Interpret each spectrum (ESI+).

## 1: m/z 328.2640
95.0858;7 = C7H11+, 123.1165;5 = C9H15+, 145.1012;4 = C11H13+, 159.1165;5 = C12H15+, 161.1326;4 = C12H17+,
173.1323;6 = C13H17+, 187.1886;4, 213.1642;6 = C16H21+, 227.1788;4 = C17H23+, 267.2686;14,
269.2276;11 = C20H29+ loss of C2H5NO, 293.2260;15 = C22H29+ loss of H2O + NH3, 300.3169;7, 310.2742;23, 310.3102;15,
310.3470;24, 311.2369;41 = C22H31O+ loss of NH3, 328.2620;100 = C22H34NO+ (precursor)
Result: Ion formula probably C22H34NO+. Confidence 0.74. RT 20.9 min.

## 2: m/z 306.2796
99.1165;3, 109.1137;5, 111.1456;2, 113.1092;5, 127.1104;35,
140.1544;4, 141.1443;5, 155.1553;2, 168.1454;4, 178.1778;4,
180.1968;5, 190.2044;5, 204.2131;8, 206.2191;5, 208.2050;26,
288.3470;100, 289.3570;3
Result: Composition C20H36NO+; not identified further. This scan alone may not settle the call. Much of the strong signal is not assigned to this ion. RT 21.0 min.

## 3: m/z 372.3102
283.2633;100 = C18H35O2+ loss of C3H7NO2, 354.3719;3
Result: Ion formula probably C21H42NO4+. This scan alone may not settle the call. Confidence 0.83. RT 21.8 min.

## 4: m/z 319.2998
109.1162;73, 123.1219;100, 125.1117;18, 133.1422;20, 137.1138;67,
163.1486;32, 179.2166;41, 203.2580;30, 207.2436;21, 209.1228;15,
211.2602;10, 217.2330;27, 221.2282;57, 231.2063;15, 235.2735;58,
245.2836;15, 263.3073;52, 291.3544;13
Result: Composition C22H39O+; not identified further. This scan alone may not settle the call. Much of the strong signal is not assigned to this ion. RT 20.4 min.

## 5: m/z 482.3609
104.1072;100 = C5H14NO+, 124.9999;4, 184.0733;16 = C5H15NO4P+, 482.3605;41 = C24H53NO6P+ (precursor)
Result: Likely the lipid LPC O-16:0 (C24H52NO6P, [M+H]+). Confidence 0.84. RT 21.5 min.

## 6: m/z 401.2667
95.0857;1 = C7H11+, 97.0651;2 = C6H9O+, 109.0650;2 = C7H9O+, 109.1011;1 = C8H13+, 123.1175;1 = C9H15+,
144.1019;1, 167.9944;1, 219.1730;1, 239.2375;2 = C16H31O+, 283.2623;1 = C18H35O2+,
311.2942;2, 316.0453;1, 330.0597;1, 341.2688;8, 342.2721;3,
365.3203;2, 383.3306;4, 401.2666;100 = C23H38NaO4+ (precursor)
Result: A weak lead: MG 20:4, C23H38O4, [M+Na]+. This ion alone may not settle the call. Confidence 0.81. RT 21.4 min.

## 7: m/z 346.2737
91.0543;12 = C7H7+, 93.0699;16 = C7H9+, 95.0857;19 = C7H11+, 105.0698;15 = C8H9+, 108.0432;15,
108.0492;12, 119.0858;15 = C9H11+, 121.1014;21 = C9H13+, 131.0851;11 = C10H11+, 133.1008;15 = C10H13+,
135.1176;12 = C10H15+, 136.0159;22, 161.1332;13 = C12H17+, 267.7617;8, 282.2785;100,
298.3075;9, 304.2621;22 = C20H34NO+ loss of C2H2O, 328.2591;18
Result: Likely formula C22H35NO2 ([M+H]+, ion C22H36NO2+). Confidence 0.71. RT 21.8 min.

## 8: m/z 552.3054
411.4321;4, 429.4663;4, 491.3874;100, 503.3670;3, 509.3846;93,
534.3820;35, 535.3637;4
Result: Composition C27H48NNaO7P+; not identified further. This scan alone may not settle the call. Much of the strong signal is not assigned to this ion. RT 20.6 min.

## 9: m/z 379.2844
119.0856;9 = C9H11+, 121.1013;14 = C9H13+, 133.1012;11 = C10H13+, 161.1325;9 = C12H17+, 171.1167;9 = C13H15+,
175.1479;15 = C13H19+, 177.1636;8 = C13H21+, 185.1322;11 = C14H17+, 189.1636;21 = C14H21+, 203.1428;8 = C14H19O+,
203.1792;32 = C15H23+, 245.2263;16 = C18H29+, 259.2419;19 = C19H31+, 269.2264;44 = C20H29+, 287.2369;100 = C20H31O+ loss of C3H8O3,
305.2475;24 = C20H33O2+ loss of C3H6O2, 361.2747;7 = C23H37O3+ loss of H2O, 379.2846;61 = C23H39O4+ (precursor)
Result: Likely formula C23H38O4 ([M+H]+, ion C23H39O4+). Likely class: Glycerolipids. Confidence 1.00. RT 21.3 min.

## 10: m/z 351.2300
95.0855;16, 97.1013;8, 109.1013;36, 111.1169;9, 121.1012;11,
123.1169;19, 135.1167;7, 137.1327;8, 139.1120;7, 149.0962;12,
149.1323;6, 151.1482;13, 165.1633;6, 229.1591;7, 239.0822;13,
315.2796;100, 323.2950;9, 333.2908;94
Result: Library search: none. No formula scored well. Small ions: 151.1482 C11H19+, 149.1323 C11H17+, 137.1327 C10H17+, 135.1167 C10H15+, 123.1169 C9H15+, 121.1012 C9H13+, 111.1169 C8H15+, 109.1013 C8H13+, 97.1013 C7H13+, 95.0855 C7H11+. RT 21.3 min.

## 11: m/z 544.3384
104.1072;81 = C5H14NO+, 146.9819;12, 184.0733;100 = C5H15NO4P+, 339.2896;6 = C21H39O3+, 485.2639;90 = C25H42O7P+ loss of C3H9N,
526.3288;6 = C28H49NO6P+ loss of H2O, 544.3387;20 = C28H51NO7P+ (precursor)
Result: Likely the lipid LPC 20:4 (C28H50NO7P, [M+H]+). This scan alone may not settle the call. Confidence 0.73. RT 21.0 min.

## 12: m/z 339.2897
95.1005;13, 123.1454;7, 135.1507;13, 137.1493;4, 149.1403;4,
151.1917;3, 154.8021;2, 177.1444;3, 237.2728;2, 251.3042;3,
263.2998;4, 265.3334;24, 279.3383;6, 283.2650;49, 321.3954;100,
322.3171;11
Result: Composition C21H39O3+; not identified further. This scan alone may not settle the call. RT 20.5 min.

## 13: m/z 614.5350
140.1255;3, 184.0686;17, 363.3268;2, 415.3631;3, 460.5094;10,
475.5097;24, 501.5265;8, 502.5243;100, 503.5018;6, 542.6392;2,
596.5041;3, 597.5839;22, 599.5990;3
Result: Ion formula probably C36H72NO6+. This scan alone may not settle the call. RT 20.5 min.

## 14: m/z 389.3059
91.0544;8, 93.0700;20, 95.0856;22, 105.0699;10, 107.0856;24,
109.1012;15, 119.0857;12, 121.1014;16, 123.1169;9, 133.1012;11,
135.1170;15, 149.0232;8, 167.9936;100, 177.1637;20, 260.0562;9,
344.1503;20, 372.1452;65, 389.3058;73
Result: Composition C25H41O3+; not identified further. RT 20.6 min.

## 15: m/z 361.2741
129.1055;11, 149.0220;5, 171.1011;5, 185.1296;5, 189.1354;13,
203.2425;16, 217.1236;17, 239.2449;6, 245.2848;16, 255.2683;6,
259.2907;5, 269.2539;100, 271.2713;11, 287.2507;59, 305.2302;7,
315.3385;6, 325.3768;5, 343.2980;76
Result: Composition C23H37O3+; not identified further. This scan alone may not settle the call. Much of the strong signal is not assigned to this ion. RT 21.5 min.

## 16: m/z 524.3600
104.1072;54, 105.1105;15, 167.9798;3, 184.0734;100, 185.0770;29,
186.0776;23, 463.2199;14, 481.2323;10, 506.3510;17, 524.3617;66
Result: Ion formula probably C26H53NO7P+. The selected precursor is its M+2 isotope peak. Confidence 0.83. RT 20.8 min.

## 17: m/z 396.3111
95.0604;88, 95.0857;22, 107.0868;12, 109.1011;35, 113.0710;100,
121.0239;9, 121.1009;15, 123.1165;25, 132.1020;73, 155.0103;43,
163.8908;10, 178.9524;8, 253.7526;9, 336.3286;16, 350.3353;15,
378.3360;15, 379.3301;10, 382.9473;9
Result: Ion formula probably C23H42NO4+. RT 21.4 min.

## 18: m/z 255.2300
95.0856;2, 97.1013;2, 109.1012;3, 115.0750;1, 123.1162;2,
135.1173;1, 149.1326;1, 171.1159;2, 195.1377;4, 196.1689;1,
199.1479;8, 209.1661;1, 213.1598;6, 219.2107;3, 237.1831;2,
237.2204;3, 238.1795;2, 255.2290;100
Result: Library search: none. No formula scored well. Mass differences fit H2O to 237.2204, 2 H2O to 219.2107. Small ions: 109.1012 C8H13+, 97.1013 C7H13+, 95.0856 C7H11+. RT 21.3 min.

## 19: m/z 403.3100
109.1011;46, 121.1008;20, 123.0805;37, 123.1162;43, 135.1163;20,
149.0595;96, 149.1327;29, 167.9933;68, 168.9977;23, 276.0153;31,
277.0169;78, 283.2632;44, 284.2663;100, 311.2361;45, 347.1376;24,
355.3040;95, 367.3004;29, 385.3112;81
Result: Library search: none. No formula scored well. Small ions: 149.1327 C11H17+, 121.1008 C9H13+, 109.1011 C8H13+. RT 21.8 min.

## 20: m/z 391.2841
91.0544;37 = C7H7+, 93.0700;59 = C7H9+, 95.0857;56 = C7H11+, 105.0700;44 = C8H9+, 107.0855;45 = C8H11+,
109.1014;46 = C8H13+, 117.0701;32 = C9H9+, 119.0857;46 = C9H11+, 121.1014;35 = C9H13+, 123.1169;30 = C9H15+,
131.0857;32 = C10H11+, 133.1013;34 = C10H13+, 135.1169;28 = C10H15+, 145.1013;26 = C11H13+, 149.0233;88 = C8H5O3+,
167.9936;100, 168.9976;49, 373.1492;67
Result: Ion formula probably C24H39O4+. Confidence 0.84. RT 20.8 min.

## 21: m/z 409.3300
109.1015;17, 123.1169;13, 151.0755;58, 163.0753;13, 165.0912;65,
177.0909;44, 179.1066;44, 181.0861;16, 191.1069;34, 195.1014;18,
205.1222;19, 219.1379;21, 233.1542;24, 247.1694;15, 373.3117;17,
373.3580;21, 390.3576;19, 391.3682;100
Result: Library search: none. No formula scored well. Mass differences fit 2 H2O to 373.3117. Small ions: 123.1169 C9H15+, 109.1015 C8H13+. RT 21.3 min.

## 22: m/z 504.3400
104.1072;40 = C5H14NO+, 110.0603;2, 444.2582;3, 445.2693;100 = C21H43NaO6P+ loss of C3H9N, 504.3441;92 = C24H52NNaO6P+ (precursor)
Result: Likely formula C24H52NO6P ([M+Na]+, ion C24H52NNaO6P+). Likely class: Glycerophospholipids. Confidence 0.99. RT 20.9 min.

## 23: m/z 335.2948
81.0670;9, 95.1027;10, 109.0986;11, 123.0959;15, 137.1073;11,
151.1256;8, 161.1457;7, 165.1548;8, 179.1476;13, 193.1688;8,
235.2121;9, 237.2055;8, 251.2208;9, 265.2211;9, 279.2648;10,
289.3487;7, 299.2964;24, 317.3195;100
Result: Composition C22H39O2+; not identified further. This scan alone may not settle the call. Much of the strong signal is not assigned to this ion. RT 20.9 min.

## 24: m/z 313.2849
95.0859;1, 112.0759;14 = C6H10NO+, 123.1170;12 = C9H15+, 124.1121;4 = C8H14N+, 138.1278;6 = C9H16N+,
168.1383;12 = C10H18NO+, 169.1336;41 = C9H17N2O+, 186.1853;33 = C11H24NO+, 254.2561;2, 268.2721;2,
271.1669;1, 282.2509;1, 285.2982;4, 295.2827;2, 313.2854;100 = C18H37N2O2+ (precursor)
Result: Ion formula probably C18H37N2O2+. This scan alone may not settle the call. Confidence 0.70. RT 20.8 min.

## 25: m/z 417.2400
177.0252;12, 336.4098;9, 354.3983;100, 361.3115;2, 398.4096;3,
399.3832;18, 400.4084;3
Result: Composition C19H39NaO6P+; not identified further. This scan alone may not settle the call. Much of the strong signal is not assigned to this ion. RT 21.5 min.

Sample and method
Species: Mus musculus; MERS coronavirus
Instrument: LTQ Orbitrap Velos
Treatment: icMERS-CoV MA1 infection, 5x10^6 pfu
Method: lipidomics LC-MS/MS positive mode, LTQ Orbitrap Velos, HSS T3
Material: lung
Dose: 5x10^6 pfu
Strain: C57BL/6J-hDPP4
Time: day 7
Data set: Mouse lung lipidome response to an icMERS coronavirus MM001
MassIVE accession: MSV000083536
